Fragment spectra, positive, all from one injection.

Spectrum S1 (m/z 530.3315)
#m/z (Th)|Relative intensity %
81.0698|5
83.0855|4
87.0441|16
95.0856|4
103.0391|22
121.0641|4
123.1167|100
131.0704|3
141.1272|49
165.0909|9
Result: Tentative composition C27H48NO9+. Another ion of the same compound would help confirm this. (p = 0.82). tR 319 s.
Annotated peaks: 81.0698 = C6H9+; 83.0855 = C6H11+; 87.0441 = C4H7O2+; 95.0856 = C7H11+; 103.0391 = C4H7O3+; 123.1167 = C9H15+; 141.1272 = C9H17O+; 165.0909 = C10H13O2+

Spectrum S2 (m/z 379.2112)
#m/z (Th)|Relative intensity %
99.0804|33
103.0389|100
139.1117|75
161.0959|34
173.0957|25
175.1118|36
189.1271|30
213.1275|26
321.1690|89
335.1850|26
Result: Tentative composition C21H31O6+. (p = 0.64). tR 343 s.
Chance of each structure for C21H30O6 [M+H]+: CC12CCC(=O)C=C1CCC1C2C(O)CC2(C)C1CC(O)C2(O)C(=O)CO: 0.14; none of these: 0.86
Annotated peaks: 99.0804 = C6H11O+; 103.0389 = C4H7O3+; 139.1117 = C9H15O+; 161.0959 = C11H13O+; 173.0957 = C12H13O+; 175.1118 = C12H15O+; 189.1271 = C13H17O+; 213.1275 = C15H17O+; 321.1690 = C18H25O5+; 335.1850 = C19H27O5+

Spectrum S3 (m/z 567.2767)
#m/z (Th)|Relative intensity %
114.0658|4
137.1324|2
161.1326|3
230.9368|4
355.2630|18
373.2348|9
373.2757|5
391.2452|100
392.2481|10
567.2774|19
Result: Likely formula C27H44O11 ([M+Na]+, ion C27H44NaO11+). (p = 0.86). tR 270 s.
Annotated peaks: 355.2630 = C24H35O2+; 373.2348 = C21H34NaO4+; 391.2452 = C21H36NaO5+; 567.2774 = C27H44NaO11+ (precursor)

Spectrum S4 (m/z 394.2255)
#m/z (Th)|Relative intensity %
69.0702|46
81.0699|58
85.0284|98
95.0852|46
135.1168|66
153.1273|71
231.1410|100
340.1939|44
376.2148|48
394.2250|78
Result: Tentative composition C18H36NO6S+. (p = 0.63). tR 253 s.
Annotated peaks: 69.0702 = C5H9+; 81.0699 = C6H9+; 85.0284 = C4H5O2+; 95.0852 = C7H11+; 135.1168 = C10H15+; 153.1273 = C10H17O+; 231.1410 = C12H23O2S+; 340.1939 = C18H30NO3S+; 376.2148 = C18H34NO5S+; 394.2250 = C18H36NO6S+ (precursor)

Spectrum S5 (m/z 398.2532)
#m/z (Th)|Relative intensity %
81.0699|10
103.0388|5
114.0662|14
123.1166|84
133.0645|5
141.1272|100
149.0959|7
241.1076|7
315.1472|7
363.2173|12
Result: Tentative composition C21H36NO6+. (p = 0.84). tR 313 s.
Annotated peaks: 81.0699 = C6H9+; 103.0388 = C4H7O3+; 123.1166 = C9H15+; 133.0645 = C9H9O+; 141.1272 = C9H17O+; 149.0959 = C10H13O+; 241.1076 = C12H17O5+; 363.2173 = C21H31O5+

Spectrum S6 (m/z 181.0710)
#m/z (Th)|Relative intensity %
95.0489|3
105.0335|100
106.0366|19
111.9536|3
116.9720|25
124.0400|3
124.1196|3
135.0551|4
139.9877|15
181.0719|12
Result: Tentative formulas, best first: C7H9N4O2+ 0.10. tR 676 s.

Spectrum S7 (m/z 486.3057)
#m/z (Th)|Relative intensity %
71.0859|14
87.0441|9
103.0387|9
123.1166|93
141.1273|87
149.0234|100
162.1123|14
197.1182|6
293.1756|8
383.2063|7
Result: Tentative composition C25H44NO8+. (p = 0.61). tR 319 s.
Annotated peaks: 71.0859 = C5H11+; 87.0441 = C4H7O2+; 103.0387 = C4H7O3+; 123.1166 = C9H15+; 141.1273 = C9H17O+; 149.0234 = C8H5O3+; 162.1123 = C7H16NO3+; 293.1756 = C17H25O4+; 383.2063 = C20H31O7+

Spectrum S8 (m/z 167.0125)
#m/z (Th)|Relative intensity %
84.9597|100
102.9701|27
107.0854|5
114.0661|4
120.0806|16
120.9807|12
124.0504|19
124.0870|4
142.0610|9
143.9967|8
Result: Likely inorganic or metal-containing ion. (p = 0.80). tR 324 s.

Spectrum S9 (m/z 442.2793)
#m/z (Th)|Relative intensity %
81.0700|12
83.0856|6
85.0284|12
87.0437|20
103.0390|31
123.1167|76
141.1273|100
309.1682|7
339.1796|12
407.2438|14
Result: Likely formula C23H36O7 ([M+NH4]+, ion C23H40NO7+). (p = 0.73). tR 318 s.
Annotated peaks: 81.0700 = C6H9+; 83.0856 = C6H11+; 85.0284 = C4H5O2+; 87.0437 = C4H7O2+; 103.0390 = C4H7O3+; 123.1167 = C9H15+; 141.1273 = C9H17O+; 309.1682 = C17H25O5+; 339.1796 = C18H27O6+; 407.2438 = C23H35O6+

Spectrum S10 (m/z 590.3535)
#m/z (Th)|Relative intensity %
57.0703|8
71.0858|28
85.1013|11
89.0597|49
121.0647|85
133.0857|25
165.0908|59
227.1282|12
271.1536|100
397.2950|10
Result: Tentative formulas, best first: C29H52NO11+ 0.68. Under C29H52NO11+: assigned ions: 397.2950 C23H41O5+, 271.1536 C14H23O5+, 227.1282 C12H19O4+, 165.0908 C10H13O2+, 133.0857 C6H13O3+, 121.0647 C8H9O+, 89.0597 C4H9O2+, 85.1013 C6H13+, 71.0858 C5H11+, 57.0703 C4H9+. tR 356 s.

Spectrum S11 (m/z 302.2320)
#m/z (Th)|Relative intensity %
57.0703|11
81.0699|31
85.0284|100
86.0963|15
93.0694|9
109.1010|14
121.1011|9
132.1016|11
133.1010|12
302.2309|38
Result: Tentatively the lipid CAR 9:0 (C16H31NO4, [M+H]+). (p = 0.64). tR 315 s.
Annotated peaks: 57.0703 = C4H9+; 81.0699 = C6H9+; 85.0284 = C4H5O2+; 86.0963 = C5H12N+; 93.0694 = C7H9+; 109.1010 = C8H13+; 121.1011 = C9H13+; 132.1016 = C6H14NO2+; 133.1010 = C10H13+; 302.2309 = C16H32NO4+ (precursor)

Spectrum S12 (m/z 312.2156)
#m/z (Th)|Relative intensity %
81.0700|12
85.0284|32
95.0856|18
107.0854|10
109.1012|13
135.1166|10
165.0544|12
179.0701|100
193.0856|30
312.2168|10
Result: Tentative composition C17H30NO4+. tR 293 s.

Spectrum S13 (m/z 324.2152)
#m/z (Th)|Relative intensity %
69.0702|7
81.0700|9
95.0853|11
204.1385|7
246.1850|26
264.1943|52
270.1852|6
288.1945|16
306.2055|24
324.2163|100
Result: Tentative composition C18H30NO4+. This scan alone may not settle the call. (p = 0.88). tR 316 s.
Annotated peaks: 69.0702 = C5H9+; 81.0700 = C6H9+; 95.0853 = C7H11+; 204.1385 = C13H18NO+; 246.1850 = C16H24NO+; 270.1852 = C18H24NO+; 288.1945 = C18H26NO2+; 306.2055 = C18H28NO3+; 324.2163 = C18H30NO4+ (precursor)

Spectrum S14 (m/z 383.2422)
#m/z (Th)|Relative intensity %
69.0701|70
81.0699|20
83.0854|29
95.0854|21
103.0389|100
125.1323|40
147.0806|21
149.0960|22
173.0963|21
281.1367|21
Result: Tentative composition C21H35O6+. (p = 0.58). tR 302 s.
Annotated peaks: 69.0701 = C5H9+; 81.0699 = C6H9+; 83.0854 = C6H11+; 95.0854 = C7H11+; 103.0389 = C4H7O3+; 125.1323 = C9H17+; 147.0806 = C10H11O+; 149.0960 = C10H13O+; 173.0963 = C12H13O+

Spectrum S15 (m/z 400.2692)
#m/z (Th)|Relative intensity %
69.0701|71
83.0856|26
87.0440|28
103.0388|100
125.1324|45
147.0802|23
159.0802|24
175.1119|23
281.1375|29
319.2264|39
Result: Tentative formulas, best first: C21H38NO6+ 0.81. Under C21H38NO6+: fragment formulas: 319.2264 C20H31O3+, 175.1119 C12H15O+, 159.0802 C11H11O+, 147.0802 C10H11O+, 125.1324 C9H17+, 103.0388 C4H7O3+, 87.0440 C4H7O2+, 83.0856 C6H11+, 69.0701 C5H9+. tR 303 s.

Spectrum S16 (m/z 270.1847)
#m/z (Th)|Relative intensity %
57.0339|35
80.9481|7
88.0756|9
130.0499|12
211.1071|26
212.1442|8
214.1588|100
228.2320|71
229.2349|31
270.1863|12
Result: Likely formula C18H23NO ([M+H]+, ion C18H24NO+). tR 406 s.

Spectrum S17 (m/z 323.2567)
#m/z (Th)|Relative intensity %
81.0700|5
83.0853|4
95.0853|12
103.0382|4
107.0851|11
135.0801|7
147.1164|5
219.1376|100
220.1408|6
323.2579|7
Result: Tentative formulas, best first: C20H35O3+ 0.17. Fragments with one fitting formula: 135.0801 C9H11O+, 107.0851 C8H11+, 95.0853 C7H11+. tR 322 s.

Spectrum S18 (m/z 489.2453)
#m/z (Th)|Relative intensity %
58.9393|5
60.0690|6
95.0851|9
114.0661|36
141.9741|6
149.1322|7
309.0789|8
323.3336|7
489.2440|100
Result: Fragments with one fitting formula: 149.1322 C11H17+, 114.0661 C4H8N3O+, 95.0851 C7H11+. tR 346 s.

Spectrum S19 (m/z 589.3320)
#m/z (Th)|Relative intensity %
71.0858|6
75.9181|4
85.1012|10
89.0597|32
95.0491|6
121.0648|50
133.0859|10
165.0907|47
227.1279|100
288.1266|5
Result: Tentative formulas, best first: C28H49N2O11+ 0.31. Fragments with one fitting formula: 133.0859 C6H13O3+, 121.0648 C8H9O+, 95.0491 C6H7O+, 89.0597 C4H9O2+, 85.1012 C6H13+, 71.0858 C5H11+. tR 353 s.

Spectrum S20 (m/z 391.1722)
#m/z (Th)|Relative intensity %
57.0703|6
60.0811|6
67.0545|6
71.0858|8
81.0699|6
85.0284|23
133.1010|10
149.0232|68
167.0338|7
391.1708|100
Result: Tentative composition C19H28NaO7+. This spectrum alone may not be enough to confirm it. (p = 0.57). tR 268 s.
Annotated peaks: 57.0703 = C4H9+; 67.0545 = C5H7+; 71.0858 = C5H11+; 81.0699 = C6H9+; 85.0284 = C4H5O2+; 133.1010 = C10H13+; 149.0232 = C8H5O3+; 167.0338 = C8H7O4+; 391.1708 = C19H28NaO7+ (precursor)

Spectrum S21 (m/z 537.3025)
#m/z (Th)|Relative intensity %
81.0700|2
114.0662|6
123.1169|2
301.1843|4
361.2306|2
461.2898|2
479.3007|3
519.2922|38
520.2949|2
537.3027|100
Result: Tentative composition C27H46NaO9+. (p = 0.69). tR 307 s.
Annotated peaks: 81.0700 = C6H9+; 123.1169 = C9H15+; 461.2898 = C27H41O6+; 479.3007 = C27H43O7+; 519.2922 = C27H44NaO8+; 537.3027 = C27H46NaO9+ (precursor)

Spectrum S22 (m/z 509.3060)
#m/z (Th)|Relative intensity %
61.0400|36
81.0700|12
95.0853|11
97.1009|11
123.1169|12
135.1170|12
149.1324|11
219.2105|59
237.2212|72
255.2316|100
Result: Tentative composition C23H45N2O10+. Another ion of the same compound would help confirm this. (p = 0.57). tR 316 s.
Annotated peaks: 81.0700 = C6H9+; 95.0853 = C7H11+; 97.1009 = C7H13+; 123.1169 = C9H15+; 135.1170 = C10H15+; 149.1324 = C11H17+; 219.2105 = C16H27+; 237.2212 = C16H29O+; 255.2316 = C16H31O2+

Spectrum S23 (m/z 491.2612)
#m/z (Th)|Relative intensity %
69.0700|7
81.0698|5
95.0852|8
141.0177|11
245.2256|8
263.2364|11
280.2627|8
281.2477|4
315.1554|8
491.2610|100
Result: Tentative composition C25H40NaO8+. (p = 0.58). tR 319 s.
Annotated peaks: 69.0700 = C5H9+; 81.0698 = C6H9+; 95.0852 = C7H11+; 141.0177 = C6H5O4+; 245.2256 = C18H29+; 263.2364 = C18H31O+; 281.2477 = C18H33O2+; 315.1554 = C17H24NaO4+; 491.2610 = C25H40NaO8+ (precursor)

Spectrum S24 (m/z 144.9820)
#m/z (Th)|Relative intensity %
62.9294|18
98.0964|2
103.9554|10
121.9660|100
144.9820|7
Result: Likely inorganic or metal-containing ion. (p = 0.80). tR 642 s.

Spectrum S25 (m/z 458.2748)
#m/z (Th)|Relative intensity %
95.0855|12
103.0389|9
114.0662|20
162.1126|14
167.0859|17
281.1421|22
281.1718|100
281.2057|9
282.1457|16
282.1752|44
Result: Fragments with one fitting formula: 167.0859 C13H11+, 162.1126 C7H16NO3+, 114.0662 C4H8N3O+, 103.0389 C4H7O3+, 95.0855 C7H11+. tR 271 s.

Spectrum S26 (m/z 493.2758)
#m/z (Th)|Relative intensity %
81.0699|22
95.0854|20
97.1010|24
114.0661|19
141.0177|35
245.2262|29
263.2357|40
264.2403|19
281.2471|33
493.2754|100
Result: Fragments with one fitting formula: 114.0661 C4H8N3O+, 97.1010 C7H13+, 95.0854 C7H11+, 81.0699 C6H9+. tR 318 s.

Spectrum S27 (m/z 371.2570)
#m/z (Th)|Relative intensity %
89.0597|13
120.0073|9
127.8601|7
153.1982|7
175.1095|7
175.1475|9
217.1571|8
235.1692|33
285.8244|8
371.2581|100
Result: Tentative composition C24H35O3+. tR 376 s.

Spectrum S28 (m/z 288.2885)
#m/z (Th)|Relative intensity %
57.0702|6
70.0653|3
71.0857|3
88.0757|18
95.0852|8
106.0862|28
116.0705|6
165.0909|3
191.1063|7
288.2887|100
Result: Tentative composition C17H38NO2+. This scan alone may not settle the call. (p = 0.89). tR 309 s.
Annotated peaks: 57.0702 = C4H9+; 71.0857 = C5H11+; 95.0852 = C7H11+; 288.2887 = C17H38NO2+ (precursor)

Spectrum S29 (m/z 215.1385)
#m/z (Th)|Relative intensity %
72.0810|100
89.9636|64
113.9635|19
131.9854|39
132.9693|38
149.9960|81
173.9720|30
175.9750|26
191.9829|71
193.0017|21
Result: Fragments with one fitting formula: 72.0810 C4H10N+. tR 750 s.

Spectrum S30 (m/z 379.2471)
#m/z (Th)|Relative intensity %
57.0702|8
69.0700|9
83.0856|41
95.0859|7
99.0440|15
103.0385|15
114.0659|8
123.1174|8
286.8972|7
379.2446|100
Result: Tentative formulas, best first: C22H35O5+ 0.72. If right, neutral C22H34O5, [M+H]+. Under C22H35O5+: peaks explained: 123.1174 C9H15+, 103.0385 C4H7O3+, 99.0440 C5H7O2+, 95.0859 C7H11+, 83.0856 C6H11+, 69.0700 C5H9+, 57.0702 C4H9+. tR 320 s.

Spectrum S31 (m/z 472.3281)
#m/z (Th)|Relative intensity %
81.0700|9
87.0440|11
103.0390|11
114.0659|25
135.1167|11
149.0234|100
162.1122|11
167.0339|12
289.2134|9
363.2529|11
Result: Fragments with one fitting formula: 162.1122 C7H16NO3+, 135.1167 C10H15+, 114.0659 C4H8N3O+, 103.0390 C4H7O3+, 87.0440 C4H7O2+, 81.0700 C6H9+. tR 304 s.

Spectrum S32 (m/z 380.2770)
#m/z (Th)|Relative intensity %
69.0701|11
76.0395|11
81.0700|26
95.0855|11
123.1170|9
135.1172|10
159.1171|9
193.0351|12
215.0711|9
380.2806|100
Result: Fragments with one fitting formula: 159.1171 C12H15+, 135.1172 C10H15+, 123.1170 C9H15+, 95.0855 C7H11+, 81.0700 C6H9+, 76.0395 C2H6NO2+, 69.0701 C5H9+. tR 292 s.

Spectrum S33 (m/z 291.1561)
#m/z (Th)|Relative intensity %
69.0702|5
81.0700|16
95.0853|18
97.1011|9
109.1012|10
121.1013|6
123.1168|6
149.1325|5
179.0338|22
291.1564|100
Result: Tentative composition C15H24NaO4+. (p = 0.61). tR 297 s.
Annotated peaks: 69.0702 = C5H9+; 81.0700 = C6H9+; 95.0853 = C7H11+; 97.1011 = C7H13+; 109.1012 = C8H13+; 121.1013 = C9H13+; 123.1168 = C9H15+; 149.1325 = C11H17+; 291.1564 = C15H24NaO4+ (precursor)

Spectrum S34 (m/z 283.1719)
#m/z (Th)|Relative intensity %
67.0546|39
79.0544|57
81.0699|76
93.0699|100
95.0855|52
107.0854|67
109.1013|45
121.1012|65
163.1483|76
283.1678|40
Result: Tentative composition C16H27O2S+. Another ion of the same compound would help confirm this. (p = 0.74). tR 291 s.
Annotated peaks: 67.0546 = C5H7+; 79.0544 = C6H7+; 81.0699 = C6H9+; 93.0699 = C7H9+; 95.0855 = C7H11+; 107.0854 = C8H11+; 109.1013 = C8H13+; 121.1012 = C9H13+; 163.1483 = C12H19+

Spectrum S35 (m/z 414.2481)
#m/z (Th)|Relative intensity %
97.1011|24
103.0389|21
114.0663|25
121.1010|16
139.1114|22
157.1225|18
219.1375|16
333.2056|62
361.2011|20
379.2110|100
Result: Tentative composition C21H36NO7+. (p = 0.83). tR 306 s.
Annotated peaks: 97.1011 = C7H13+; 103.0389 = C4H7O3+; 121.1010 = C9H13+; 139.1114 = C9H15O+; 157.1225 = C9H17O2+; 219.1375 = C14H19O2+; 333.2056 = C20H29O4+; 361.2011 = C21H29O5+; 379.2110 = C21H31O6+

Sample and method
Organism or sample type: Homo sapiens
Mass spectrometer: Q Exactive
Preparation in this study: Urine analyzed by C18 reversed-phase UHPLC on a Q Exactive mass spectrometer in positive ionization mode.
Material: urine
Method: C18 RP-UHPLC positive mode, Q Exactive
Clinical group: type 1 diabetes
Data set: SEED Grants - - Urine
Repository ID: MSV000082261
